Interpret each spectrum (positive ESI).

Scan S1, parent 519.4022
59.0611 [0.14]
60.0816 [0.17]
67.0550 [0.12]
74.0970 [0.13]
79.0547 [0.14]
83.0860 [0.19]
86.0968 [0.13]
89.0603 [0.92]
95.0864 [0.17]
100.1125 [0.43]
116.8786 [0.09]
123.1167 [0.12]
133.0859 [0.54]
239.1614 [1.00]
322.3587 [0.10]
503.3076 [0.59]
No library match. No formula scored well. By mass alone: 133.0859 C6H13O3+, 100.1125 C6H14N+, 89.0603 C4H9O2+. Retention time: 8.4 min.

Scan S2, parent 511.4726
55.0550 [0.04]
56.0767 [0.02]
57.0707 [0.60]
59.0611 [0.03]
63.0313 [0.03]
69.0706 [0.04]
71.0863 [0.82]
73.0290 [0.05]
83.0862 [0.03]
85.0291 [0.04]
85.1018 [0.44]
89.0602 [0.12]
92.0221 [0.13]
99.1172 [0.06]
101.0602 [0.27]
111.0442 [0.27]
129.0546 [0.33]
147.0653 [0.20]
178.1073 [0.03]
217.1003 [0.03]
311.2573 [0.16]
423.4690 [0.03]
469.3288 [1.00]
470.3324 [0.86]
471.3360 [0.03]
Main product ions: 85.1018 C6H13+, 71.0863 C5H11+, 57.0707 C4H9+. The ion is C32H63O4+. Likely class: Fatty Acyls. Retention time: 8.4 min.

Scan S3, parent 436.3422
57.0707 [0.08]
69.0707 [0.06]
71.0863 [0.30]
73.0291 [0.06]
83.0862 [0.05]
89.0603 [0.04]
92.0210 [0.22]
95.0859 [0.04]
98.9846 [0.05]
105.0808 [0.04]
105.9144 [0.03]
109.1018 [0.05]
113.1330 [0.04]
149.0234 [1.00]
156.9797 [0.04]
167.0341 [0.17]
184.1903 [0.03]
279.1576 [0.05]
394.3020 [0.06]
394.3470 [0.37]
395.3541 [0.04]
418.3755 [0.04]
Peaks explained: 149.0234 C8H5O3+, 71.0863 C5H11+. Ion C26H46NO4+, likely [M+NH4]+ of C26H42O4; structure open. Likely class: Benzene and substituted derivatives. Retention time: 8.5 min.
Chance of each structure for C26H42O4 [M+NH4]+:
- Dinonyl phthalate, CCCCCCCCCOC(=O)c1ccccc1C(=O)OCCCCCCCCC 11%
- Octyl decyl phthalate, CCCCCCCCCCOC(=O)c1ccccc1C(=O)OCCCCCCCC 5%
- 1-O-heptyl 2-O-undecyl benzene-1,2-dicarboxylate, CCCCCCCCCCCOC(=O)c1ccccc1C(=O)OCCCCCCC 4%
- bis(2-ethylheptyl) benzene-1,2-dicarboxylate, CCCCCC(CC)COC(=O)c1ccccc1C(=O)OCC(CC)CCCCC 3%
- other 77%

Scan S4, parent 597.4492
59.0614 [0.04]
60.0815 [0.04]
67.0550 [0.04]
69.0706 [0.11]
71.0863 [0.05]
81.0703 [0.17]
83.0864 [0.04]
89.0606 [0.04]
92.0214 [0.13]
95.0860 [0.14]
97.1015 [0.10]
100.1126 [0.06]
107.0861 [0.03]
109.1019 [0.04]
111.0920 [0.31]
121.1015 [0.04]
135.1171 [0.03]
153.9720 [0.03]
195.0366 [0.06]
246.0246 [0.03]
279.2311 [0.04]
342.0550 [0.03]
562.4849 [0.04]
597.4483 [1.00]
Ion formula probably C36H62NaO5+. This ion alone may not settle the call. Retention time: 8.4 min.

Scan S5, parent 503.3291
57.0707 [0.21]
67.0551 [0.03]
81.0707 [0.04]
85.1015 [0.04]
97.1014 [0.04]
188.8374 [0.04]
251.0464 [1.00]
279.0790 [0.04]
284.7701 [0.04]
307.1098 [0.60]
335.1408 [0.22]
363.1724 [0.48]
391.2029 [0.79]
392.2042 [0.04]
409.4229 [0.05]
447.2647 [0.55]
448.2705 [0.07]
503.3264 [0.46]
The ion is C30H48O4P+. Retention time: 8.5 min.

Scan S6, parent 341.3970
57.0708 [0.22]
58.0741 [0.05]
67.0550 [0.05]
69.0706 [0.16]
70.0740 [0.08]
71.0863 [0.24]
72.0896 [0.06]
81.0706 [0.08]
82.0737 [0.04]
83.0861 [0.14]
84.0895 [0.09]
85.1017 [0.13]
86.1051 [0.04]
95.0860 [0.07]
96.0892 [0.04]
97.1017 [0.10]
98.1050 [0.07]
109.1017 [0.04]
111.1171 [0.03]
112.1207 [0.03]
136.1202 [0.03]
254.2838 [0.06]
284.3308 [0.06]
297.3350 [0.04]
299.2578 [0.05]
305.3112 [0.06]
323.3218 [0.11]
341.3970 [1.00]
Ion formula probably C23H50N+. The selected precursor is its M+1 isotope peak. Retention time: 8.6 min.

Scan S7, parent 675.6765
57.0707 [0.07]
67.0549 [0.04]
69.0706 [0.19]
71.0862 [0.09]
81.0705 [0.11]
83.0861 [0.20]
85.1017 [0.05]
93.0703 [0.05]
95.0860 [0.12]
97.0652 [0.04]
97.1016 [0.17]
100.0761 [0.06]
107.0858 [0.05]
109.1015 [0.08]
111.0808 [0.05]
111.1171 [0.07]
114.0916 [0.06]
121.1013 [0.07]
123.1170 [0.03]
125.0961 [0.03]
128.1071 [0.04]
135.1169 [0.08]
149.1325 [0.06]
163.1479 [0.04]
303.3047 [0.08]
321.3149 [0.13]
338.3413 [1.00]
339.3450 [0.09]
Fragments: 97.1016 C7H13+, 95.0860 C7H11+, 83.0861 C6H11+, 81.0705 C6H9+, 71.0862 C5H11+, 69.0706 C5H9+. The ion is C44H87N2O2+. Retention time: 8.5 min.

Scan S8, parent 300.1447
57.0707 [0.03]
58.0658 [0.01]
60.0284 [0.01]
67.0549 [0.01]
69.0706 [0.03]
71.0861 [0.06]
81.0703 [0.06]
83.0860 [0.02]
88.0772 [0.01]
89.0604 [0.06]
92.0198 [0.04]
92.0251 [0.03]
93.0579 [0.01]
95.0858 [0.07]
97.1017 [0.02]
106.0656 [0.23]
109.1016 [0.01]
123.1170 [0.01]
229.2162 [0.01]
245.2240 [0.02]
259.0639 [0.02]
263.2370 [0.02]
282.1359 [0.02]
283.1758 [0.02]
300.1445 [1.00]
Ion formula probably C14H22NO6+. A better scan would help confirm this. Retention time: 8.4 min.

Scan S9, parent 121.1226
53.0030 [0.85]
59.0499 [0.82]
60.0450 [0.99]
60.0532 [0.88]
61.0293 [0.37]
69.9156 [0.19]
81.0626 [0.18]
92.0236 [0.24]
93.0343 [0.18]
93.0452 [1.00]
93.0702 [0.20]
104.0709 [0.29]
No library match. No formula scored well. Retention time: 8.4 min.

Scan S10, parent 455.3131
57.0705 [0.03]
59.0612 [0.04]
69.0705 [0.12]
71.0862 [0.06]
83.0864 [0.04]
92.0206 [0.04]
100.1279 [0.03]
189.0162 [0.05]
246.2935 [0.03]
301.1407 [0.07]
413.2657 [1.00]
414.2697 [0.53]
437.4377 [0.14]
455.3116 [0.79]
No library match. No formula scored well. By mass alone: 71.0862 C5H11+, 69.0705 C5H9+. Retention time: 8.5 min.

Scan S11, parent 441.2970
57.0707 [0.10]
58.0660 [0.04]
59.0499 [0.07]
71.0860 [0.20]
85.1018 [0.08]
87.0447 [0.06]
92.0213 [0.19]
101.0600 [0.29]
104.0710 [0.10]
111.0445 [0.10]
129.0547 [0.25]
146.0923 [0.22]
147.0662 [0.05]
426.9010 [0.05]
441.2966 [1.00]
Tentatively Diisononyl phthalate, CC(C)CCCCCCOC(=O)c1ccccc1C(=O)OCCCCCCC(C)C or a related isomer (C26H42O4, [M+Na]+). This ion alone may not settle the call. Retention time: 8.5 min.

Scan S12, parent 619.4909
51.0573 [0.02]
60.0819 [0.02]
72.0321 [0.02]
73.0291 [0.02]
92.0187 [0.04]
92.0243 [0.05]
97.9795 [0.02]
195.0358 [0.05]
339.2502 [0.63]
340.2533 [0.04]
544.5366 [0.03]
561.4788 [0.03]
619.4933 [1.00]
Ion formula probably C36H68NaO6+. A better scan would help confirm this. Retention time: 8.4 min.

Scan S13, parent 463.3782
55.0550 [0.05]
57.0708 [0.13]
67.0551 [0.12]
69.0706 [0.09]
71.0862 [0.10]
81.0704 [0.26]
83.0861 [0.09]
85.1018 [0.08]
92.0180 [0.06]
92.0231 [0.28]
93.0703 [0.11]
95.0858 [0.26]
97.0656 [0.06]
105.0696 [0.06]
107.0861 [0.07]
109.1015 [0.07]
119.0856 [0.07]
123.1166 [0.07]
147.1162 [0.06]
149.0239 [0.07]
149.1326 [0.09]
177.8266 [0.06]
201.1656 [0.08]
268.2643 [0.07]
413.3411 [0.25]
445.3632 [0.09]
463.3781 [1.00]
Assigned ions: 95.0858 C7H11+, 81.0704 C6H9+, 57.0708 C4H9+. Ion formula probably C29H51O4+. Retention time: 8.4 min.

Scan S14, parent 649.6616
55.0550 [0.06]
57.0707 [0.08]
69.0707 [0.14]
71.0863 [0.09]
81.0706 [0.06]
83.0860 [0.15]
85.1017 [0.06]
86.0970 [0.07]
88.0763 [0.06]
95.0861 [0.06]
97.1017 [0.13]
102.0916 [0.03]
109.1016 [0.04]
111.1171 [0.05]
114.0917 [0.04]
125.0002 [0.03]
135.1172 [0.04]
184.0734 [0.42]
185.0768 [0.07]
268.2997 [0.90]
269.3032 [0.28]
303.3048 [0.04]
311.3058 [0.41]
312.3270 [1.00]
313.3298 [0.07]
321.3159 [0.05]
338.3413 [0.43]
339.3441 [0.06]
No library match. No formula scored well. By mass alone: 97.1017 C7H13+, 83.0860 C6H11+, 71.0863 C5H11+. Retention time: 8.6 min.

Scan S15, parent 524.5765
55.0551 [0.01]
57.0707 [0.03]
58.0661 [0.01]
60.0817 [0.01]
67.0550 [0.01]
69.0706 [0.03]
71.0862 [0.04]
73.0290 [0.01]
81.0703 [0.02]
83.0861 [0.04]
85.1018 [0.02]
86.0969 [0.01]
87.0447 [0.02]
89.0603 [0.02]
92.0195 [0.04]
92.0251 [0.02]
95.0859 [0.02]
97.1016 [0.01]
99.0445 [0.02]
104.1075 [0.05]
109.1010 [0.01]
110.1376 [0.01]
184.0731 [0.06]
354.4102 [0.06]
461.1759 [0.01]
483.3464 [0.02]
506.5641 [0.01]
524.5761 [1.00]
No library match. No formula scored well. By mass alone: 104.1075 C5H14NO+, 83.0861 C6H11+, 71.0862 C5H11+. Retention time: 8.5 min.

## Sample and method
Source: Homo sapiens
Instrument: Q-Exactive MS
Study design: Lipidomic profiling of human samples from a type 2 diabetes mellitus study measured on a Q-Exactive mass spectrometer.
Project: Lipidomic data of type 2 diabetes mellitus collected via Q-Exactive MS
